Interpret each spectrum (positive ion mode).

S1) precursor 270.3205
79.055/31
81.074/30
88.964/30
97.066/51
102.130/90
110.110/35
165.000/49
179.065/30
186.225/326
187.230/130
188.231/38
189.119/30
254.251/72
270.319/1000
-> No formula scored well. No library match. Elutes at 323 s.

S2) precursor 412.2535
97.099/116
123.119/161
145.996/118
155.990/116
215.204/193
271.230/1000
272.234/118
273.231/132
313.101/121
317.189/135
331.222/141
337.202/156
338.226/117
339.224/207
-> Small ions: 123.119 C9H15+. No formula scored well. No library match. Elutes at 328 s.

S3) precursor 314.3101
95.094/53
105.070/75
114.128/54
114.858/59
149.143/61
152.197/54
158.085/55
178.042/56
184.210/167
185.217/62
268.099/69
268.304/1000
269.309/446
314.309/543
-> Mass differences fit CH2O2 to 268.304. Small ions: 114.128 C7H16N+. No formula scored well. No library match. Elutes at 330 s.

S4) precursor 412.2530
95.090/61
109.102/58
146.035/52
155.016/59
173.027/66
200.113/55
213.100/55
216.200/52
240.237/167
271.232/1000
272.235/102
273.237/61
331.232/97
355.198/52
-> Mass differences fit C2H8NO4P to 271.232. Small ions: 109.102 C8H13+. No formula scored well. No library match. Elutes at 335 s.

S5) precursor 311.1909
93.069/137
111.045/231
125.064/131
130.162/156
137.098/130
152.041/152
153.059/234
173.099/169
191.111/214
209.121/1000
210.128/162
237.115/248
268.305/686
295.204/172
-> Small ions: 137.098 C9H13O+. No formula scored well. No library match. Elutes at 335 s.

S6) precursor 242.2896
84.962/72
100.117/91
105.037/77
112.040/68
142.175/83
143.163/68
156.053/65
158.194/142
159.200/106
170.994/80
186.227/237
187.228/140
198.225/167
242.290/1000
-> Mass differences fit C4H8 to 186.227. No formula scored well. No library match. Elutes at 352 s.

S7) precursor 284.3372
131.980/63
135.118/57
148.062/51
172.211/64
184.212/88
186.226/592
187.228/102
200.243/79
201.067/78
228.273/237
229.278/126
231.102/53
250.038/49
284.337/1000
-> Mass differences fit C4H8 to 228.273. No formula scored well. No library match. Elutes at 362 s.

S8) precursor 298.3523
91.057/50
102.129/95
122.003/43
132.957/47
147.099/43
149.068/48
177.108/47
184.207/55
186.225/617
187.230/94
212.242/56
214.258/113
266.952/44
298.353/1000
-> No formula scored well. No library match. Elutes at 371 s.

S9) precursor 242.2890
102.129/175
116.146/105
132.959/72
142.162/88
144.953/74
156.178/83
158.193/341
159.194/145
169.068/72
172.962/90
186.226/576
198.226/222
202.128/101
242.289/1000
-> Mass differences fit C4H8 to 186.226. No formula scored well. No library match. Elutes at 418 s.

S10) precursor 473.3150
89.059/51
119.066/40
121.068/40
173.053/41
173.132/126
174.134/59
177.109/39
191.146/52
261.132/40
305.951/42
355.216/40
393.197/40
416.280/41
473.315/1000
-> Small ions: 89.059 C4H9O2+. Often a marker: 89.059 (polyethylene glycol unit); isomers are possible. No formula scored well. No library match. Elutes at 440 s.

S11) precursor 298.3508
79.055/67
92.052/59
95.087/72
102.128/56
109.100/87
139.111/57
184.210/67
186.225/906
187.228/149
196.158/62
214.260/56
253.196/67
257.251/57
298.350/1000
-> Small ions: 102.128 C6H16N+, 95.087 C7H11+. No formula scored well. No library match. Elutes at 444 s.

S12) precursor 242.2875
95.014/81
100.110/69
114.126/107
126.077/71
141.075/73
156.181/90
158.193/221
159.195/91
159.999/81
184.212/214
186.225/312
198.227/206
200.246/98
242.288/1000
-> Mass differences fit C4H8 to 186.225. No formula scored well. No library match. Elutes at 449 s.

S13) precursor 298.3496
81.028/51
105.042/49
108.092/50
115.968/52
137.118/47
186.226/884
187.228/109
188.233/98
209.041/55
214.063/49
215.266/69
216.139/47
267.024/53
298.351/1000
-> Tentative composition C20H44N+. This scan alone may not settle the call. Elutes at 476 s.

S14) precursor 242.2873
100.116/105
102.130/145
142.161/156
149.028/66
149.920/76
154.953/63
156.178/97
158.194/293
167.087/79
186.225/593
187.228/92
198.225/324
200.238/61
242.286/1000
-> Mass differences fit C4H8 to 186.225. Small ions: 142.161 C9H20N+. No formula scored well. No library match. Elutes at 481 s.

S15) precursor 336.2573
102.097/37
121.066/41 = C8H9O+
137.096/48 = C9H13O+
141.009/42
147.086/58
150.091/69 = C9H12NO+
151.003/49
152.109/55 = C9H14NO+
177.020/53
195.092/135
224.130/1000 = C12H18NO3+
225.131/141
292.852/59
336.255/561 = C20H34NO3+ (precursor)
-> The ion is C20H34NO3+. This scan alone may not settle the call. Elutes at 488 s.

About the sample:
Source given for the study: environmental samples
MS platform: maXis
Preparation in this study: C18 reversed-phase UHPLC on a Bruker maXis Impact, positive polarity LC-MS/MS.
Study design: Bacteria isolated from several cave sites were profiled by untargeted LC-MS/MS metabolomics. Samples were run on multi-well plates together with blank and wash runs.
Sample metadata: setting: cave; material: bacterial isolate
Dataset: Cave Bacteria Metabolic Profiling
Keywords: Cave Bacteria
